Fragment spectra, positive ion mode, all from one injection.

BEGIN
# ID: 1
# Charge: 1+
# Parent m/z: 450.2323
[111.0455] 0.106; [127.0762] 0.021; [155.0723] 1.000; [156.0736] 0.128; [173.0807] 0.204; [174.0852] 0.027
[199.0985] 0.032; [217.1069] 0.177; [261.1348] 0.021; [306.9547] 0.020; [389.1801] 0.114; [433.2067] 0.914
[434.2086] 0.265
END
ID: Likely 1,4,7,14,17,20-hexaoxacyclohexacosane-8,13,21,26-tetrone, O=C1CCCCC(=O)OCCOCCOC(=O)CCCCC(=O)OCCOCCO1 (C20H32O10, [M+NH4]+). Estimated probability 0.74. Retention 2.5 min.
Peak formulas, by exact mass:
m/z 433.2067 C20H33O10+
m/z 389.1801 C18H29O9+
m/z 217.1069 C10H17O5+
m/z 173.0807 C8H13O4+
m/z 155.0723 C8H11O3+
m/z 111.0455 C6H7O2+
Ranked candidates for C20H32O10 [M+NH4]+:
1,4,7,14,17,20-hexaoxacyclohexacosane-8,13,21,26-tetrone, O=C1CCCCC(=O)OCCOCCOC(=O)CCCCC(=O)OCCOCCO1 0.74
not listed 0.26

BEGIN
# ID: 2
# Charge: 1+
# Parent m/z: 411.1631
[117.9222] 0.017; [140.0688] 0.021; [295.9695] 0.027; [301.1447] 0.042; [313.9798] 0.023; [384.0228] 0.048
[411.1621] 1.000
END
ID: Composition C18H28NaO9+; not identified further. This ion alone may not settle the call. Retention 2.4 min.

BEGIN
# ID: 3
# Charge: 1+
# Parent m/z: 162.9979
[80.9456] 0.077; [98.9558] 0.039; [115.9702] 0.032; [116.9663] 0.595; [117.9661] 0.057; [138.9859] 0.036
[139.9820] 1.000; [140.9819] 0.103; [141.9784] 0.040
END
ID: Reads as inorganic or metal-containing ion. Estimated probability 0.80. Retention 2.5 min.

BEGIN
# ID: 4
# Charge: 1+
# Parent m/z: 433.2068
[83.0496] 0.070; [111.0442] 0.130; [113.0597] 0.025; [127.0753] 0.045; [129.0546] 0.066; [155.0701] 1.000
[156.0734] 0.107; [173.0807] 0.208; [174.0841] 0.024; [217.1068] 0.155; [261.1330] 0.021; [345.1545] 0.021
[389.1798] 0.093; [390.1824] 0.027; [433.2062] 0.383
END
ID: Tentatively 1,4,7,14,17,20-hexaoxacyclohexacosane-8,13,21,26-tetrone, O=C1CCCCC(=O)OCCOCCOC(=O)CCCCC(=O)OCCOCCO1 (C20H32O10, [M+H]+). Estimated probability 0.67. Retention 2.3 min.
Peak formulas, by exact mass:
m/z 433.2062 C20H33O10+ (precursor)
m/z 389.1798 C18H29O9+
m/z 217.1068 C10H17O5+
m/z 173.0807 C8H13O4+
m/z 155.0701 C8H11O3+
m/z 129.0546 C6H9O3+
m/z 127.0753 C7H11O2+
m/z 111.0442 C6H7O2+
m/z 83.0496 C5H7O+
Ranked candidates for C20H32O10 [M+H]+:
1,4,7,14,17,20-hexaoxacyclohexacosane-8,13,21,26-tetrone, O=C1CCCCC(=O)OCCOCCOC(=O)CCCCC(=O)OCCOCCO1 0.67
not listed 0.33

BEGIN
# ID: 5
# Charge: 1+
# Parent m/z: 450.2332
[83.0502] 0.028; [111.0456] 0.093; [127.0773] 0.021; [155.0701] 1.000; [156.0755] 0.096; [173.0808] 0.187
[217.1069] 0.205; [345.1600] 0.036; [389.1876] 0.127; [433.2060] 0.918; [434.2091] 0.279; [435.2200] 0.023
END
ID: Likely 1,4,7,14,17,20-hexaoxacyclohexacosane-8,13,21,26-tetrone, O=C1CCCCC(=O)OCCOCCOC(=O)CCCCC(=O)OCCOCCO1 (C20H32O10, [M+NH4]+). Estimated probability 0.74. Retention 2.3 min.
Peak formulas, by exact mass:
m/z 433.2060 C20H33O10+
m/z 217.1069 C10H17O5+
m/z 173.0808 C8H13O4+
m/z 155.0701 C8H11O3+
m/z 111.0456 C6H7O2+
Ranked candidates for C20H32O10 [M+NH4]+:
1,4,7,14,17,20-hexaoxacyclohexacosane-8,13,21,26-tetrone, O=C1CCCCC(=O)OCCOCCOC(=O)CCCCC(=O)OCCOCCO1 0.74
not listed 0.26

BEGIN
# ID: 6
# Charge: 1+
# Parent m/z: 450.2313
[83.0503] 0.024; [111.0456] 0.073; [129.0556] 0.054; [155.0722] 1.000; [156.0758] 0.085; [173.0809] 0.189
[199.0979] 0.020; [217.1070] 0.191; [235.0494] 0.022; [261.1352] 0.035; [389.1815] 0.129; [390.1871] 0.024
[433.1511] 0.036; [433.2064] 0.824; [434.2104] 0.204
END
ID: Likely 1,4,7,14,17,20-hexaoxacyclohexacosane-8,13,21,26-tetrone, O=C1CCCCC(=O)OCCOCCOC(=O)CCCCC(=O)OCCOCCO1 (C20H32O10, [M+NH4]+). Estimated probability 0.73. Retention 2.4 min.
Peak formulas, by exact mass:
m/z 433.2064 C20H33O10+
m/z 389.1815 C18H29O9+
m/z 217.1070 C10H17O5+
m/z 173.0809 C8H13O4+
m/z 155.0722 C8H11O3+
m/z 129.0556 C6H9O3+
m/z 111.0456 C6H7O2+
Ranked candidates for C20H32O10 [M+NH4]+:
1,4,7,14,17,20-hexaoxacyclohexacosane-8,13,21,26-tetrone, O=C1CCCCC(=O)OCCOCCOC(=O)CCCCC(=O)OCCOCCO1 0.73
not listed 0.27

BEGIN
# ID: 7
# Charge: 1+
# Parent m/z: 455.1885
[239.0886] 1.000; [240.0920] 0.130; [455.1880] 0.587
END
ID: Tentative composition C20H32NaO10+. This ion alone may not settle the call. Estimated probability 0.86. Retention 2.4 min.

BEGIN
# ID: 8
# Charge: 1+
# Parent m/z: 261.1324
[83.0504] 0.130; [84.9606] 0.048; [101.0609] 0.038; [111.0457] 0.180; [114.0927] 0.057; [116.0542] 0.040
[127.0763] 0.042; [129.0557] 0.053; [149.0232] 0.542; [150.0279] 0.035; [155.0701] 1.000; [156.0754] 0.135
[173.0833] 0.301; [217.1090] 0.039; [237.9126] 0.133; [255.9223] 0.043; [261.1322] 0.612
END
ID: Reads as magnesium adduct ion (MgC12H19N3O2+). Estimated probability 0.65. Retention 2.3 min.

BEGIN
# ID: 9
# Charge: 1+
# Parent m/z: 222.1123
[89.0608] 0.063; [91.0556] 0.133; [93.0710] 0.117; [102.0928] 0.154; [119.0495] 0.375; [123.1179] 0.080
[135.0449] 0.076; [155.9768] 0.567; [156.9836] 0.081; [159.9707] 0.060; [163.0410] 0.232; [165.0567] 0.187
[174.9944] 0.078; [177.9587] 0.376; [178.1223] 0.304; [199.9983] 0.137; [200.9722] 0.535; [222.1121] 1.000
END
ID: Composition C12H16NO3+; not identified further. Retention 2.4 min.

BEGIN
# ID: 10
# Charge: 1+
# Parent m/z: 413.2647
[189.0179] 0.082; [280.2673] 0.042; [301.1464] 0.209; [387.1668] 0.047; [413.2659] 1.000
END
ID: Tentative composition C24H38NaO4+. Retention 2.5 min.

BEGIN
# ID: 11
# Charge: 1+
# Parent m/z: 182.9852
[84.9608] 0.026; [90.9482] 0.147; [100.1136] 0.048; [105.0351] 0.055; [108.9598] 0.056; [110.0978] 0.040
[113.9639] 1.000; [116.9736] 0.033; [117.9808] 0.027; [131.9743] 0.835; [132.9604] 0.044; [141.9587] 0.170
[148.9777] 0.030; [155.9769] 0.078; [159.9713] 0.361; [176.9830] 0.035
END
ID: Reads as inorganic or metal-containing ion. Estimated probability 0.80. Retention 2.2 min.

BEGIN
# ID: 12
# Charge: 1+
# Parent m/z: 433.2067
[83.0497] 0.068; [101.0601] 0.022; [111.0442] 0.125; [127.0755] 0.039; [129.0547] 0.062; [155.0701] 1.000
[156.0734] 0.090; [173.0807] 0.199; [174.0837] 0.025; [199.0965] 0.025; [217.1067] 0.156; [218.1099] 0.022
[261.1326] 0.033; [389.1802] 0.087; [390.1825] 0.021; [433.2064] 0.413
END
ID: Tentatively 1,4,7,14,17,20-hexaoxacyclohexacosane-8,13,21,26-tetrone, O=C1CCCCC(=O)OCCOCCOC(=O)CCCCC(=O)OCCOCCO1 (C20H32O10, [M+H]+). Class: Carboxylic acids and derivatives. Estimated probability 0.67. Retention 2.4 min.
Peak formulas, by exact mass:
m/z 433.2064 C20H33O10+ (precursor)
m/z 389.1802 C18H29O9+
m/z 217.1067 C10H17O5+
m/z 173.0807 C8H13O4+
m/z 155.0701 C8H11O3+
m/z 129.0547 C6H9O3+
m/z 111.0442 C6H7O2+
m/z 83.0497 C5H7O+
Ranked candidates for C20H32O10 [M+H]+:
1,4,7,14,17,20-hexaoxacyclohexacosane-8,13,21,26-tetrone, O=C1CCCCC(=O)OCCOCCOC(=O)CCCCC(=O)OCCOCCO1 0.67
not listed 0.33

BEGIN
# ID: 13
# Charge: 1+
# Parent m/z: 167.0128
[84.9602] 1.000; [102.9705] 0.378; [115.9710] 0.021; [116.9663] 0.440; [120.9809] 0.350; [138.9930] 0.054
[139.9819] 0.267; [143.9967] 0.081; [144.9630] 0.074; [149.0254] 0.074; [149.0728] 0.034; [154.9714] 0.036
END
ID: Reads as inorganic or metal-containing ion. Estimated probability 0.80. Retention 2.3 min.

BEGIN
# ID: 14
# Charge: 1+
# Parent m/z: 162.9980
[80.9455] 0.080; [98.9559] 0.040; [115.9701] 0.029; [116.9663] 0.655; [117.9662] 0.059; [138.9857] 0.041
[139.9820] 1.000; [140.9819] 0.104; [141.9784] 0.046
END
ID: Reads as inorganic or metal-containing ion. Estimated probability 0.80. Retention 2.4 min.

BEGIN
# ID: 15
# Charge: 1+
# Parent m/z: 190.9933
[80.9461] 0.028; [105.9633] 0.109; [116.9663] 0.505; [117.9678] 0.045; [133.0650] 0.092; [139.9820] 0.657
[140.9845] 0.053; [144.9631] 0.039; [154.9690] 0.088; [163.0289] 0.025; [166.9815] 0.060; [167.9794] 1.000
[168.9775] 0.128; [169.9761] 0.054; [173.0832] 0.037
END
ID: Reads as inorganic or metal-containing ion. Estimated probability 0.80. Retention 2.3 min.

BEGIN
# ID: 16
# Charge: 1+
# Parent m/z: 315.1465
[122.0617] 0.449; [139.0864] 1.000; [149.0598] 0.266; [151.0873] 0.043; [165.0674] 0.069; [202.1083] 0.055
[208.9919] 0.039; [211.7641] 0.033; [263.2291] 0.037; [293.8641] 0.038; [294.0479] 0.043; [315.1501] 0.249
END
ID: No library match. Tentative formulas, best first: C16H19N4O3+, score 0.37. Retention 2.3 min.

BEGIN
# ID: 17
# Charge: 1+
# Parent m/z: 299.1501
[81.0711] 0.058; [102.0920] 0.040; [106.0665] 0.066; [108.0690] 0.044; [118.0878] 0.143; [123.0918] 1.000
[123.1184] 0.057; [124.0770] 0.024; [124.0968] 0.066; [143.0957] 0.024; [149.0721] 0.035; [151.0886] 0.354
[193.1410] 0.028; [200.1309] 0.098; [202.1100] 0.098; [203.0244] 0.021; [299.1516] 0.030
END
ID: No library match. Tentative formulas, best first: C16H19N4O2+, score 0.89. Top candidate: [M+H]+ of C16H18N4O2. Under C16H19N4O2+: assigned ions: 151.0886 C8H11N2O+, 123.1184 C9H15+, 123.0918 C7H11N2+, 118.0878 C5H12NO2+, 106.0665 C7H8N+, 102.0920 C5H12NO+, 81.0711 C6H9+. Retention 2.5 min.

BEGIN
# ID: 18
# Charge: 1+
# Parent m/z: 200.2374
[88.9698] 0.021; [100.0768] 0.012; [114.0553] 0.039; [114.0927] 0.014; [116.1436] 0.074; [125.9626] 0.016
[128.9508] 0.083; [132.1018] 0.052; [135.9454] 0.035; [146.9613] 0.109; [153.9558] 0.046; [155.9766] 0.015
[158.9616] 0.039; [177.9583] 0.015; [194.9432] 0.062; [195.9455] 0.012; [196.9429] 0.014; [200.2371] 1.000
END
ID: Reads as inorganic or metal-containing ion. Estimated probability 0.80. Retention 2.3 min.

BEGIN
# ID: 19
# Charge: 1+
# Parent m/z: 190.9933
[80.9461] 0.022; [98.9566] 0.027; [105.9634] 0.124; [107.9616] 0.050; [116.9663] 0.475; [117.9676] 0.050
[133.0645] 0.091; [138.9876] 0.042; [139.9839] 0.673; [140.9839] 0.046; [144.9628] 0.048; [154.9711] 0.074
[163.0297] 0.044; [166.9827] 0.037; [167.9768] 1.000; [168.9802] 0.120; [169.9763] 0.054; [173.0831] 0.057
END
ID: Reads as inorganic or metal-containing ion. Estimated probability 0.80. Retention 2.4 min.

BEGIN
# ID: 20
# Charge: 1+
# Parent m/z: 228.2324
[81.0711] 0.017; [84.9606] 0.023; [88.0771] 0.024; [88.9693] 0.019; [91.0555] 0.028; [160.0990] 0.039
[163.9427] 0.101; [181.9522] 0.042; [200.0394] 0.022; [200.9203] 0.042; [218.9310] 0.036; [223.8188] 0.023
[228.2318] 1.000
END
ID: Reads as inorganic or metal-containing ion. Estimated probability 0.80. Retention 2.3 min.

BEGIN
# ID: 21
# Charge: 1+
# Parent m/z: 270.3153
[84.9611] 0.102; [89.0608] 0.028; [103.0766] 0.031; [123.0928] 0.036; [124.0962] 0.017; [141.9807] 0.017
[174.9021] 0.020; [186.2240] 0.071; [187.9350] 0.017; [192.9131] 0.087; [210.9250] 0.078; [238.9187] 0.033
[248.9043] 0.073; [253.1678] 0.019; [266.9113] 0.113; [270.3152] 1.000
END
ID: Tentative composition C18H40N+. This scan alone may not settle the call. Retention 2.3 min.

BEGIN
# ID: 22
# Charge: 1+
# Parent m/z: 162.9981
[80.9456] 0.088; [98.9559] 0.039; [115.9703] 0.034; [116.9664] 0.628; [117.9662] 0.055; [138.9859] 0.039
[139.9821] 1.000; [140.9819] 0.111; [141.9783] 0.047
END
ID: Reads as inorganic or metal-containing ion. Estimated probability 0.80. Retention 2.3 min.

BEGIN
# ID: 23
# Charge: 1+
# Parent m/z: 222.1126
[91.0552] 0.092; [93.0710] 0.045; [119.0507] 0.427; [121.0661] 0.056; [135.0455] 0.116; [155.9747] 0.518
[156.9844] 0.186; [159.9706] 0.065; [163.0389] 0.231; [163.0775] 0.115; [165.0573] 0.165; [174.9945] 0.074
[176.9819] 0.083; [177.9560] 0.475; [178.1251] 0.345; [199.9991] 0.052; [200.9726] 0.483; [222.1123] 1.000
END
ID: Composition C12H16NO3+; not identified further. Retention 2.2 min.

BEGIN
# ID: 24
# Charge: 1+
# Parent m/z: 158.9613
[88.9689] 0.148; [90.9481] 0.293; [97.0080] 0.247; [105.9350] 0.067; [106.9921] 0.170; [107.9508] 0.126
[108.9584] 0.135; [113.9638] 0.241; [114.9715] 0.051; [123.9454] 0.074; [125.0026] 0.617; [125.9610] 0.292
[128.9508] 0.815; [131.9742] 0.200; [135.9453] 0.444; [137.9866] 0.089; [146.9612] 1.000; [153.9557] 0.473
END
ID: Reads as inorganic or metal-containing ion. Estimated probability 0.80. Retention 2.2 min.

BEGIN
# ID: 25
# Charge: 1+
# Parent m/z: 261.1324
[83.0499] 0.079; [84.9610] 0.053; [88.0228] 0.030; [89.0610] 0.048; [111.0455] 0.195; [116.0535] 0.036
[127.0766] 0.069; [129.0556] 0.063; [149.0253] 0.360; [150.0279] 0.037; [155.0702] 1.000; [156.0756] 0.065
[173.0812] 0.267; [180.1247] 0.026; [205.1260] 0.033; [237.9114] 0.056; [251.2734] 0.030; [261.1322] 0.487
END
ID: Reads as magnesium adduct ion (MgC12H19N3O2+). Estimated probability 0.65. Retention 2.2 min.

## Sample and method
Organism: Homo sapiens
Acquired on: Q Exactive
Study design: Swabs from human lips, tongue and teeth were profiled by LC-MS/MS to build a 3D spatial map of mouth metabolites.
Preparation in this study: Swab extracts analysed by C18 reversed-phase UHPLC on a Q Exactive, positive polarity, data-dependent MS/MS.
Material: mouth swab
Method: C18 RP-UHPLC, Q Exactive, positive mode
Title: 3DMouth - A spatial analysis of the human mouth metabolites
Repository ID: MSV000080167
